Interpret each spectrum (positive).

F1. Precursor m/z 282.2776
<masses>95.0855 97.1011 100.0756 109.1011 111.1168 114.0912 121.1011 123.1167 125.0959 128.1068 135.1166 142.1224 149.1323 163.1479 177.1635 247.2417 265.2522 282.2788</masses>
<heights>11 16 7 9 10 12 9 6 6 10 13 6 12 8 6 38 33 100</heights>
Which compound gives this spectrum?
A weak lead: FA 18:1 amide, C18H35NO, [M+H]+. Retention 50.5 min.
Peaks: m/z 95.0855 C7H11+; m/z 97.1011 C7H13+; m/z 100.0756 C5H10NO+; m/z 109.1011 C8H13+; m/z 111.1168 C8H15+; m/z 114.0912 C6H12NO+; m/z 121.1011 C9H13+; m/z 123.1167 C9H15+; m/z 125.0959 C8H13O+; m/z 128.1068 C7H14NO+; m/z 135.1166 C10H15+; m/z 142.1224 C8H16NO+; m/z 149.1323 C11H17+; m/z 247.2417 C18H31+ loss of H2O + NH3; m/z 265.2522 C18H33O+ loss of NH3; m/z 282.2788 C18H36NO+ precursor

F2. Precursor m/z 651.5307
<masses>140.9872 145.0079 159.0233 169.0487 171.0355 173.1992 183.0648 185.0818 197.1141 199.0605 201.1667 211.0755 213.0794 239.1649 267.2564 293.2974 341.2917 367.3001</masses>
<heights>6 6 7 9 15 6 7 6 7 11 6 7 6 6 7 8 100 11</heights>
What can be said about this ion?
Composition C43H71O4+; not identified further. A better scan would help confirm this. Much of the strong signal is not assigned to this ion. Retention 50.6 min.

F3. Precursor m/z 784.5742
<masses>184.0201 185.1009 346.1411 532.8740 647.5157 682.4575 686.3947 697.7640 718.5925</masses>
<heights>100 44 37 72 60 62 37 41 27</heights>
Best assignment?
Ion formula probably C44H81NO8P+. What was isolated is the M+2 isotope of that ion. Retention 50.8 min.

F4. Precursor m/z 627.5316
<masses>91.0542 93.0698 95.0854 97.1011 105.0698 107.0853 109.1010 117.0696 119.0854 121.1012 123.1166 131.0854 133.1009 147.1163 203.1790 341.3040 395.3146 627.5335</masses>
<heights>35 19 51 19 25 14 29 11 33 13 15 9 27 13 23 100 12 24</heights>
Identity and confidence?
Ion formula probably C41H71O4+. Retention 50.3 min.
Peaks: m/z 91.0542 C7H7+; m/z 93.0698 C7H9+; m/z 95.0854 C7H11+; m/z 97.1011 C7H13+; m/z 105.0698 C8H9+; m/z 107.0853 C8H11+; m/z 109.1010 C8H13+; m/z 117.0696 C9H9+; m/z 119.0854 C9H11+; m/z 121.1012 C9H13+; m/z 123.1166 C9H15+; m/z 131.0854 C10H11+; m/z 133.1009 C10H13+; m/z 147.1163 C11H15+; m/z 203.1790 C15H23+; m/z 341.3040 C21H41O3+; m/z 395.3146 C24H43O4+; m/z 627.5335 C41H71O4+ precursor

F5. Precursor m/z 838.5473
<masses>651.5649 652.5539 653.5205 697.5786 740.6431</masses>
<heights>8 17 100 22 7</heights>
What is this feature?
Ion formula probably C46H79NO10P+. What was isolated is the M+2 isotope of that ion. Retention 50.5 min.

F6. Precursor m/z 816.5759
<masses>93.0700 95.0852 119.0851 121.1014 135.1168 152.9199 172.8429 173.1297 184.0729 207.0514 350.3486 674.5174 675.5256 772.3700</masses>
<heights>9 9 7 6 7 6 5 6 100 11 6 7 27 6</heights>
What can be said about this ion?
A weak lead: PC 36:3;O2, C44H82NO10P, [M+H]+. A better scan would help confirm this. Retention 50.8 min.
Peaks: m/z 93.0700 C7H9+; m/z 95.0852 C7H11+; m/z 119.0851 C9H11+; m/z 121.1014 C9H13+; m/z 135.1168 C10H15+; m/z 184.0729 C5H15NO4P+; m/z 207.0514 C10H9NO4+•

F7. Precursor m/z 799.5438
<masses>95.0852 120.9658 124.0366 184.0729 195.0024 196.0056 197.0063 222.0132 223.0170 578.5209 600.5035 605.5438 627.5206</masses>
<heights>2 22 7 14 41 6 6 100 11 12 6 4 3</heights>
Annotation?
Ion formula probably C44H80O10P+. This ion alone may not settle the call. Retention 50.7 min.
Peaks: m/z 184.0729 C9H12O4+•

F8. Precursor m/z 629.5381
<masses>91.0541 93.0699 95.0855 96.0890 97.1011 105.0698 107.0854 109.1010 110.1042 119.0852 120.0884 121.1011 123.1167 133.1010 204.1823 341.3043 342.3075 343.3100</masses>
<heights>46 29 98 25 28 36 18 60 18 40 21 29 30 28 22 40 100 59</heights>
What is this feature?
Fragments with one fitting formula: 133.1010 C10H13+, 123.1167 C9H15+, 121.1011 C9H13+, 119.0852 C9H11+, 109.1010 C8H13+, 107.0854 C8H11+, 105.0698 C8H9+, 97.1011 C7H13+, 95.0855 C7H11+, 93.0699 C7H9+, 91.0541 C7H7+. Retention 50.8 min.

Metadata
Organism or sample type: Mus musculus
Acquired on: LTQ Orbitrap Velos
Study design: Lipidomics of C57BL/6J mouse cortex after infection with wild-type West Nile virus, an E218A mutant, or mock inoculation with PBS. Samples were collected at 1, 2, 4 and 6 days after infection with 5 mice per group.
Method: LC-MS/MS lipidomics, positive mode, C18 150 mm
Treatment: mock (PBS)
Material: brain cortex
Time: 4 days
Extract: MPLEx chloroform/methanol, lipid phase
Strain: C57BL/6J
Project: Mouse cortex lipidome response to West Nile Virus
